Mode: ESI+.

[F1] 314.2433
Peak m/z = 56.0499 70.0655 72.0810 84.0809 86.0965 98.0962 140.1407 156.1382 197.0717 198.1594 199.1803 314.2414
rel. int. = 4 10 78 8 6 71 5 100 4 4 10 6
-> Ion formula probably C16H32N3O3+. (p = 0.66). Elutes at 139 s.
Peaks: 70.0655 = C4H8N+ | 72.0810 = C4H10N+ | 84.0809 = C5H10N+ | 86.0965 = C5H12N+ | 98.0962 = C6H12N+ | 156.1382 = C9H18NO+ | 198.1594 = C10H20N3O+ | 199.1803 = C11H23N2O+ | 314.2414 = C16H32N3O3+ precursor

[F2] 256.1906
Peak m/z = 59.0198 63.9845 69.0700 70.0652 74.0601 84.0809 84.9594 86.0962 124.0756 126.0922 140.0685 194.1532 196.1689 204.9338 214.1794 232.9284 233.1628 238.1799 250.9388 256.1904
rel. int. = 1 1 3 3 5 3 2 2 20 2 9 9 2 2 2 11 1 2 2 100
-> By mass alone: 124.0756 C7H10NO+, 86.0962 C5H12N+, 84.0809 C5H10N+, 74.0601 C3H8NO+, 70.0652 C4H8N+, 69.0700 C5H9+. Elutes at 141 s.

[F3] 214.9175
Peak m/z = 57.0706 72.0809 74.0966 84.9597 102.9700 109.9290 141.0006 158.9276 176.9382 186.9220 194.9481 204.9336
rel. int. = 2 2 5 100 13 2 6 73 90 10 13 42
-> Reads as inorganic or metal-containing ion. (p = 0.80). Elutes at 141 s.

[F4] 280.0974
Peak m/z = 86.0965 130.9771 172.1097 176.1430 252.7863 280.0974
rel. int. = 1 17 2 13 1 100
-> Tentatively CN(CCCc1ccccc1)CCS(=O)(=O)O (C12H19NO3S, [M+Na]+). (p = 0.56). Elutes at 143 s.
Chance of each structure for C12H19NO3S [M+Na]+: CN(CCCc1ccccc1)CCS(=O)(=O)O: 0.56 | something else: 0.44
Peaks: 86.0965 = C5H12N+ | 130.9771 = C2H4NaO3S+ | 172.1097 = C10H15NNa+ | 176.1430 = C12H18N+ | 280.0974 = C12H19NNaO3S+ precursor

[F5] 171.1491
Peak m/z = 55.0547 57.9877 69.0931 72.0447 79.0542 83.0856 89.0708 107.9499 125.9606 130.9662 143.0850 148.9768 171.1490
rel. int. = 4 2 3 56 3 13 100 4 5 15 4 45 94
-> Tentatively 3-Cyclohexyl-1,1-dimethylurea, CN(C)C(=O)NC1CCCCC1 (C9H18N2O, [M+H]+). (p = 0.58). Elutes at 147 s.
Chance of each structure for C9H18N2O [M+H]+: 3-Cyclohexyl-1,1-dimethylurea, CN(C)C(=O)NC1CCCCC1: 0.58 | something else: 0.42
Peaks: 72.0447 = C3H6NO+ | 83.0856 = C6H11+ | 89.0708 = C3H9N2O+ | 171.1490 = C9H19N2O+ precursor

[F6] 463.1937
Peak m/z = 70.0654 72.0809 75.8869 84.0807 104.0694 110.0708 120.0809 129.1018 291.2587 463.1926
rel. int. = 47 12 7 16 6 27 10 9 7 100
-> By mass alone: 120.0809 C8H10N+, 110.0708 C5H8N3+, 84.0807 C5H10N+, 72.0809 C4H10N+, 70.0654 C4H8N+. Possible markers: 120.0809 (phenylalanine immonium), 110.0708 (histidine immonium), 84.0807 (lysine or pipecolate immonium). Elutes at 148 s.

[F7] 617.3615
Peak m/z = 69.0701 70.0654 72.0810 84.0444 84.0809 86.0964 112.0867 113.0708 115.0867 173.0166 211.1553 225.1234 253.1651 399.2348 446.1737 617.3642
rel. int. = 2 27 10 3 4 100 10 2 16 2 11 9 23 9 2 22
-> C26H49N8O9+; most likely C26H48N8O9 as [M+H]+. No structure assigned. Likely class: Carboxylic acids and derivatives. (p = 0.77). Elutes at 151 s.
Peaks: 70.0654 = C4H8N+ | 72.0810 = C4H10N+ | 86.0964 = C5H12N+ | 112.0867 = C5H10N3+ | 115.0867 = C5H11N2O+ | 211.1553 = C10H19N4O+ | 225.1234 = C11H17N2O3+ | 617.3642 = C26H49N8O9+ precursor

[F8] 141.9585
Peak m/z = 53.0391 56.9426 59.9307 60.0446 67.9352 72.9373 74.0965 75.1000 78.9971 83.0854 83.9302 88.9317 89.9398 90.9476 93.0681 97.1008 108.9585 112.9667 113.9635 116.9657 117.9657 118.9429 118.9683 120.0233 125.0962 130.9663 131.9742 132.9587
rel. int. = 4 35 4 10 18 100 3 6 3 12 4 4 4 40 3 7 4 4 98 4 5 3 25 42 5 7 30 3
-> Reads as inorganic or metal-containing ion. (p = 0.80). Elutes at 152 s.

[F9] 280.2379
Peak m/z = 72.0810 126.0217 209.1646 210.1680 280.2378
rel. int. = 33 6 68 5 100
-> Ion formula probably C16H30N3O+. (p = 0.58). Elutes at 153 s.
Peaks: 72.0810 = C4H10N+ | 209.1646 = C12H21N2O+ | 280.2378 = C16H30N3O+ precursor

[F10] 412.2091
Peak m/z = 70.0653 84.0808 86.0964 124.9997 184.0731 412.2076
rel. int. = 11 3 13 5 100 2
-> C17H35NO8P+; most likely C17H34NO8P as [M+H]+. No structure assigned. Likely class: Glycerophospholipids. (p = 0.74). Elutes at 154 s.
Peaks: 70.0653 = C4H8N+ | 86.0964 = C5H12N+ | 124.9997 = C2H6O4P+ | 184.0731 = C5H15NO4P+ | 412.2076 = C17H35NO8P+ precursor

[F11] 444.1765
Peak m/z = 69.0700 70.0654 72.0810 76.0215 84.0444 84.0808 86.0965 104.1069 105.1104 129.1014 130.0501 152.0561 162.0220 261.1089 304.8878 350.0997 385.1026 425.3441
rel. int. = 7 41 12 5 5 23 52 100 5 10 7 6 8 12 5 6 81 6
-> Precursor loses C3H9N to 385.1026. By mass alone: 130.0501 C5H8NO3+, 104.1069 C5H14NO+, 86.0965 C5H12N+, 84.0808 C5H10N+, 84.0444 C4H6NO+, 72.0810 C4H10N+, 70.0654 C4H8N+, 69.0700 C5H9+. Possible markers: 104.1069 (choline), 86.0965 (leucine or isoleucine immonium), 84.0808 (lysine or pipecolate immonium). Elutes at 157 s.

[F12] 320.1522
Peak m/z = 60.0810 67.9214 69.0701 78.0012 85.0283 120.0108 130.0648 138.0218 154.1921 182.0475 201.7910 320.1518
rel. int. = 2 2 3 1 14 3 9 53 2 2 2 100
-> Candidate ion formulas, none certain: C14H26NO5S+, score 0.82. The first would be C14H25NO5S as [M+H]+. If C14H26NO5S+: fragments: 182.0475 C5H12NO4S+, 138.0218 C3H8NO3S+, 130.0648 C9H8N+, 120.0108 C3H6NO2S+, 85.0283 C4H5O2+, 69.0701 C5H9+. Elutes at 157 s.

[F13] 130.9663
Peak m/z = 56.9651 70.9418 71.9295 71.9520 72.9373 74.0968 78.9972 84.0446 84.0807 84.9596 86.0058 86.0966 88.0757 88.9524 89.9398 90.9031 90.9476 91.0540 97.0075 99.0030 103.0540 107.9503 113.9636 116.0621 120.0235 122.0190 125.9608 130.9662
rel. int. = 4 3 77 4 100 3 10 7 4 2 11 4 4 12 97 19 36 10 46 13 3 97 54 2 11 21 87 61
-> Likely iron adduct ion: FeC2H5NO2+. (p = 0.97). Elutes at 158 s.

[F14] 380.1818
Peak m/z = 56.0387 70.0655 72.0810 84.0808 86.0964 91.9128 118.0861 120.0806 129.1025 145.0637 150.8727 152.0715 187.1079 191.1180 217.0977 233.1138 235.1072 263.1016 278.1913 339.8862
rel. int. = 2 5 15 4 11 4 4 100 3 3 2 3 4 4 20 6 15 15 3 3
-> [M+H]+ of C18H25N3O6; probably Phe-Asp-Val, CC(C)C(NC(=O)C(CC(=O)O)NC(=O)C(N)Cc1ccccc1)C(=O)O or a near isomer. (p = 0.70). Elutes at 158 s.
Chance of each structure for C18H25N3O6 [M+H]+: Phe-Asp-Val, CC(C)C(NC(=O)C(CC(=O)O)NC(=O)C(N)Cc1ccccc1)C(=O)O: 0.70 | something else: 0.30
Peaks: 70.0655 = C4H8N+ | 72.0810 = C4H10N+ | 86.0964 = C5H12N+ | 118.0861 = C5H12NO2+ | 120.0806 = C8H10N+ | 217.0977 = C12H13N2O2+ | 233.1138 = C9H17N2O5+ | 235.1072 = C12H15N2O3+ | 263.1016 = C13H15N2O4+

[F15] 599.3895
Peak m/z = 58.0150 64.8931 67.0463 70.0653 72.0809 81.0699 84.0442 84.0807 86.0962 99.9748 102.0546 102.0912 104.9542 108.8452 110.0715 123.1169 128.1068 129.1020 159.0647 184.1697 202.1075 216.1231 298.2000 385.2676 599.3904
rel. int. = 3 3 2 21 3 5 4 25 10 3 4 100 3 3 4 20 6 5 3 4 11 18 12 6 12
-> By mass alone: 129.1020 C6H13N2O+, 128.1068 C7H14NO+, 123.1169 C9H15+, 102.0912 C5H12NO+, 86.0962 C5H12N+, 84.0807 C5H10N+, 70.0653 C4H8N+. Possible markers: 84.0807 (lysine or pipecolate immonium), 70.0653 (proline immonium). Candidate ion formulas, none certain: C31H55N2O9+, score 0.48. Elutes at 159 s.

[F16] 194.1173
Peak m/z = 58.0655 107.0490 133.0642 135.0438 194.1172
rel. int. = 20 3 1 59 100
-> Tentatively (4-carboxyphenyl)methyl-trimethylazanium, C[N+](C)(C)Cc1ccc(C(=O)O)cc1 (C11H16NO2, [M]+). (p = 0.57). Elutes at 161 s.
Chance of each structure for C11H16NO2 [M]+: (4-carboxyphenyl)methyl-trimethylazanium, C[N+](C)(C)Cc1ccc(C(=O)O)cc1: 0.57 | (3-carboxyphenyl)methyl-trimethylazanium, C[N+](C)(C)Cc1cccc(C(=O)O)c1: 0.06 | something else: 0.37
Peaks: 58.0655 = C3H8N+ | 107.0490 = C7H7O+ | 135.0438 = C8H7O2+ | 194.1172 = C11H16NO2+ precursor

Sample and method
Sample origin: Mus musculus
Mass spectrometer: Q Exactive
Preparation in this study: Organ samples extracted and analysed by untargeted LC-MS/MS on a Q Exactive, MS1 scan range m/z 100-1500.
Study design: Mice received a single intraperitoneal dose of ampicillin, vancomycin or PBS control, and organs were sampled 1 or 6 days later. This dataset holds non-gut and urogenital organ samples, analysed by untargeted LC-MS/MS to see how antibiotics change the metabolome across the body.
Sample metadata: material: thymus; sex: female
Dataset: ABX 3D Mouse Plates 22-28
